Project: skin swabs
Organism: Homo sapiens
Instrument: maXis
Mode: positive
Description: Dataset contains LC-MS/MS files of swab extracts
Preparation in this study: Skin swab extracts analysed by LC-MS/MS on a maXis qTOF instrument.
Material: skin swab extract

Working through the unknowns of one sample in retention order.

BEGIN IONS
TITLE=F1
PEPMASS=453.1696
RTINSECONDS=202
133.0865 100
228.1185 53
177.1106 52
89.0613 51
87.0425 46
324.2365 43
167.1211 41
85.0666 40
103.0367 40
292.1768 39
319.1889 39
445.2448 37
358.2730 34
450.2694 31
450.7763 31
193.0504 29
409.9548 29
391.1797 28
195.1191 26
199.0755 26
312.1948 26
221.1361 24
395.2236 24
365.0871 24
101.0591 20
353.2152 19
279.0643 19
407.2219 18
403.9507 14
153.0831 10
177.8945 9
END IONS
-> Ion formula probably C20H30NaO10+. Another ion of the same compound would help confirm this.

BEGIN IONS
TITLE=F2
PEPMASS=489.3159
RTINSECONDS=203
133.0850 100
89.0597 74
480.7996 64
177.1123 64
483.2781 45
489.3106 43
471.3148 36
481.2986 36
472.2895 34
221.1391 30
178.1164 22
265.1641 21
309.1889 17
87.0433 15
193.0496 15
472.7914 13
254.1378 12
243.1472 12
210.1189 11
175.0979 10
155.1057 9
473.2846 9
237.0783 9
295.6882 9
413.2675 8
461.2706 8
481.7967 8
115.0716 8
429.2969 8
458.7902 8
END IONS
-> Losses from the precursor: NH3 to 472.2895. Fragments with one fitting formula: 89.0597 C4H9O2+, 87.0433 C4H7O2+.

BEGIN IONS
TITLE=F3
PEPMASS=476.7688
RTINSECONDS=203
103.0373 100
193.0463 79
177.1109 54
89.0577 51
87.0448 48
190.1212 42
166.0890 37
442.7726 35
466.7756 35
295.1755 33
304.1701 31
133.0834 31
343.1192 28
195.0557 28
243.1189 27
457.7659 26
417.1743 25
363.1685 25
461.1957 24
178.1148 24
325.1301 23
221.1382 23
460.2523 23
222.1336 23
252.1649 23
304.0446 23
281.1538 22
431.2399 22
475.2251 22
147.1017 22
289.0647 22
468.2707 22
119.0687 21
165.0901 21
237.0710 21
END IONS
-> Fragments with one fitting formula: 119.0687 C5H11O3+, 103.0373 C4H7O3+, 89.0577 C4H9O2+, 87.0448 C4H7O2+.

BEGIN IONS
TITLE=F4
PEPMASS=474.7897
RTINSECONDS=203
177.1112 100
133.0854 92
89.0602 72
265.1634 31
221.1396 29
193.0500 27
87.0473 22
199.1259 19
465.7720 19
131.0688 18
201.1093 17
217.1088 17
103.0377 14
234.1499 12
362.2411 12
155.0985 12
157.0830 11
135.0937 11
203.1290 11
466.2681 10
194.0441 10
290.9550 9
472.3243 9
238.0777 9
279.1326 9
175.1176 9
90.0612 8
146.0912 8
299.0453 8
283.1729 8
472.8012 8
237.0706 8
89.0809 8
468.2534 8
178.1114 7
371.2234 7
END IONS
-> Fragments with one fitting formula: 103.0377 C4H7O3+, 89.0602 C4H9O2+.

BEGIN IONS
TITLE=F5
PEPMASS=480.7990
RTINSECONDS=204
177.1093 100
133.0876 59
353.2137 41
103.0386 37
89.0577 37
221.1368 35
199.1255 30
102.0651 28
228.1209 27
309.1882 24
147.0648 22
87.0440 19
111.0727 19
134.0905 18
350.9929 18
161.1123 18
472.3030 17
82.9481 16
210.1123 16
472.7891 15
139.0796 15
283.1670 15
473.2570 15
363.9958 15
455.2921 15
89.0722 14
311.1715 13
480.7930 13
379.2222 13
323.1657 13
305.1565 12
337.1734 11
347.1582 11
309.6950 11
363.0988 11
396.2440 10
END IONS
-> Fragments with one fitting formula: 103.0386 C4H7O3+, 89.0722 C3H9N2O+, 89.0577 C4H9O2+, 87.0440 C4H7O2+.

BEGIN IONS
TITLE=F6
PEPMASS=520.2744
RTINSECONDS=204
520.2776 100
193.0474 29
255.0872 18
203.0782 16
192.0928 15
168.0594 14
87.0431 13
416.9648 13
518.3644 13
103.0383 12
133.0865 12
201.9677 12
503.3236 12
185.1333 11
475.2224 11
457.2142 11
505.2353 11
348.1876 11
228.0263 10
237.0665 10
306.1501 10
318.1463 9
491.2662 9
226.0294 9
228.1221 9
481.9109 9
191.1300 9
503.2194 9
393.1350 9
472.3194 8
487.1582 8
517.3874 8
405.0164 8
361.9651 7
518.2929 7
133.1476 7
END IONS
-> Fragments with one fitting formula: 103.0383 C4H7O3+, 87.0431 C4H7O2+.

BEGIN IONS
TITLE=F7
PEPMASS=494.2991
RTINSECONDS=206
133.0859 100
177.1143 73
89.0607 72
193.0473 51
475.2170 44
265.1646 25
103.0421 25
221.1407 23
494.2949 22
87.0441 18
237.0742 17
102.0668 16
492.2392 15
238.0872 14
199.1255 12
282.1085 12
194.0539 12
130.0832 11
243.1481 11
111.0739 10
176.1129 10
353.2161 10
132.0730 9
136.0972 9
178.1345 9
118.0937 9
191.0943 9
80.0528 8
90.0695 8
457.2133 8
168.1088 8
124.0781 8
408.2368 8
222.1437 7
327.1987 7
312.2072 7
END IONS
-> Fragments with one fitting formula: 89.0607 C4H9O2+, 87.0441 C4H7O2+.

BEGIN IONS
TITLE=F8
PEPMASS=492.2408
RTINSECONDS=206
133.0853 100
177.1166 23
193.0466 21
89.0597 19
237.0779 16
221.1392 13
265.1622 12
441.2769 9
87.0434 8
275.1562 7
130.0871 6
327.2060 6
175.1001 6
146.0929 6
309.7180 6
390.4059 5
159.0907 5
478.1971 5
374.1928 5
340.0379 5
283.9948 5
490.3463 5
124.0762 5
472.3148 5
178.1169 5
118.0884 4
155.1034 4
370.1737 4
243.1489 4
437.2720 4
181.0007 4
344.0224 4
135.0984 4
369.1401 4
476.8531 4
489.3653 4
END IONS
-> Ion formula C22H38NO11+; adduct and structure open. Likely class: Benzene and substituted derivatives. A better scan would help confirm this. Confidence 0.91.
Annotated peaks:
  370.1737 C14H28NO10+
  265.1622 C12H25O6+
  221.1392 C10H21O5+
  133.0853 C6H13O3+
  89.0597 C4H9O2+
  87.0434 C4H7O2+

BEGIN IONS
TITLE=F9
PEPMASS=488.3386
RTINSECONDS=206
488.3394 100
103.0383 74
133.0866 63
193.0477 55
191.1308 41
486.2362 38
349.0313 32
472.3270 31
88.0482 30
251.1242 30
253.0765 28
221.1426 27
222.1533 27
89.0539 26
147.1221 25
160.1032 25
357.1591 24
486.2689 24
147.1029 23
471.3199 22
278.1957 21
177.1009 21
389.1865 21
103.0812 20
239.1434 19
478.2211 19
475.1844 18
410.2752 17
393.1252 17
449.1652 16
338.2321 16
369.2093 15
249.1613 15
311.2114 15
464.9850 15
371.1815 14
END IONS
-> Fragments with one fitting formula: 103.0383 C4H7O3+.

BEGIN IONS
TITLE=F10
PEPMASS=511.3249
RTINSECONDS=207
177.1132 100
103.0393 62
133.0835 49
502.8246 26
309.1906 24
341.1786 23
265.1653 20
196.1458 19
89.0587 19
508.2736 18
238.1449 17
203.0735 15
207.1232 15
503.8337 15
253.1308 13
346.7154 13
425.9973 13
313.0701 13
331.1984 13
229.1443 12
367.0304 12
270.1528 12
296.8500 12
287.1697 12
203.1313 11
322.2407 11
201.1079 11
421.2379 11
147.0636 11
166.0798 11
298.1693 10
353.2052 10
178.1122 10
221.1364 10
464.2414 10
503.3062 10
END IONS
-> Ion formula probably C28H47O8+.

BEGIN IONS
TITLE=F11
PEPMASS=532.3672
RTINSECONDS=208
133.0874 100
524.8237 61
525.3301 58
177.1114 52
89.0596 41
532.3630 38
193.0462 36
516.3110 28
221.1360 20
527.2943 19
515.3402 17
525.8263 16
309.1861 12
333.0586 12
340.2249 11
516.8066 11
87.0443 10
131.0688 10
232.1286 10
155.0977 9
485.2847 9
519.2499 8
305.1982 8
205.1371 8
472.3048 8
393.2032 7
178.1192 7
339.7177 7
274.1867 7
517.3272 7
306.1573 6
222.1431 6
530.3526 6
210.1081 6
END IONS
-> Ion formula probably C24H54NO11+. A better scan would help confirm this.

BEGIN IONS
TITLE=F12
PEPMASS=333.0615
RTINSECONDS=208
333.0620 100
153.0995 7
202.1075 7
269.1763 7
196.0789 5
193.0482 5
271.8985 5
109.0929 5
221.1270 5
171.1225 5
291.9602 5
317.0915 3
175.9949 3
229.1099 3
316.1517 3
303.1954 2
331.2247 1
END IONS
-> Ion formula C12H14N4NaO4S+; adduct and structure open. Another ion of the same compound would help confirm this.

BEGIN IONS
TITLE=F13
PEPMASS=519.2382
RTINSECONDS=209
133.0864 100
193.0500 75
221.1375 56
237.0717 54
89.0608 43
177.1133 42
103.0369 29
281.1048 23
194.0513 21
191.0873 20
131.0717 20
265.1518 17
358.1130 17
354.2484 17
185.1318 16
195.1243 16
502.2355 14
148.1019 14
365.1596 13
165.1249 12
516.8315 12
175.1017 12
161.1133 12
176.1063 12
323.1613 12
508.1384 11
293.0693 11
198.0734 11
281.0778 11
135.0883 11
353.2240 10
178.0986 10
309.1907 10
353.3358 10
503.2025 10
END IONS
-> Ion formula probably C24H39O12+. Another ion of the same compound would help confirm this. Confidence 0.59.
Annotated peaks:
  323.1613 C21H23O3+
  309.1907 C14H29O7+
  293.0693 C7H17O12+
  281.1048 C14H17O6+
  281.0778 C17H13O4+
  221.1375 C10H21O5+
  195.1243 C8H19O5+
  193.0500 C10H9O4+
  191.0873 C15H11+
  185.1318 C14H17+
  177.1133 C8H17O4+
  133.0864 C6H13O3+
  131.0717 C6H11O3+
  89.0608 C4H9O2+

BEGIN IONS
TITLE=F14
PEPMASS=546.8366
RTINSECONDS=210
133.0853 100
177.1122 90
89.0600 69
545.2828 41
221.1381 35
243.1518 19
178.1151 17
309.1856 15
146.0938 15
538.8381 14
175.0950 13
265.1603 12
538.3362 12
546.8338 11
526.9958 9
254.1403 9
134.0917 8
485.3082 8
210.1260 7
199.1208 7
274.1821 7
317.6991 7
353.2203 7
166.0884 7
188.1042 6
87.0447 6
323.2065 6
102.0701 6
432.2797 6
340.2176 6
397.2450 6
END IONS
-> Fragments with one fitting formula: 89.0600 C4H9O2+, 87.0447 C4H7O2+.

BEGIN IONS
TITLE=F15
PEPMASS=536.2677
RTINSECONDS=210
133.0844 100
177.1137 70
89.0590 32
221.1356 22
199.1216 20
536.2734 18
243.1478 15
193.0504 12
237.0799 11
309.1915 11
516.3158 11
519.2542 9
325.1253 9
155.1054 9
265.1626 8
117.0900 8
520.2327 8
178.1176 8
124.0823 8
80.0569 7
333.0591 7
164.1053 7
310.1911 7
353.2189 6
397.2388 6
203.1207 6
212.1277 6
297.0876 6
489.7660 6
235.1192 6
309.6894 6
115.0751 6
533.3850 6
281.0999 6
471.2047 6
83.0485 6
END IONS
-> Likely formula C24H38O12 ([M+NH4]+, ion C24H42NO12+). Likely class: Benzene and substituted derivatives. A better scan would help confirm this. Confidence 0.89.
Chance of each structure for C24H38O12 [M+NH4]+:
  O=C(OCCOCCOCCOCCO)c1ccc(C(=O)OCCOCCOCCOCCO)cc1: 0.39
  O=C(OCCOCCOCCOCCO)c1ccccc1C(=O)OCCOCCOCCOCCO: 0.09
  other: 0.52
Annotated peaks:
  536.2734 C24H42NO12+ precursor
  520.2327 C23H38NO12+ (loss of CH4)
  397.2388 C18H37O9+
  353.2189 C16H33O8+
  309.1915 C14H29O7+
  281.0999 C14H17O6+
  265.1626 C12H25O6+
  235.1192 C10H19O6+
  221.1356 C10H21O5+
  212.1277 C11H18NO3+
  193.0504 C10H9O4+
  177.1137 C8H17O4+
  164.1053 C10H14NO+
  155.1054 C9H15O2+
  133.0844 C6H13O3+
  117.0900 C6H13O2+
  115.0751 C6H11O2+
  89.0590 C4H9O2+
  83.0485 C5H7O+

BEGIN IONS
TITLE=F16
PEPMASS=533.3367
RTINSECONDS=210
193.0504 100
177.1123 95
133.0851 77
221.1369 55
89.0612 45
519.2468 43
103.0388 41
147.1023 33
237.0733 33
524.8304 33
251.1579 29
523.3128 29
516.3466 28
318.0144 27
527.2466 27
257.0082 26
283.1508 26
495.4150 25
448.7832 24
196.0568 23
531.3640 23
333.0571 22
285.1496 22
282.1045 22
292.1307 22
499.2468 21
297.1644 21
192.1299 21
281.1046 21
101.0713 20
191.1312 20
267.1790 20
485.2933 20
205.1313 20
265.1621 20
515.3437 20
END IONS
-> Fragments with one fitting formula: 101.0713 C4H9N2O+, 89.0612 C4H9O2+.
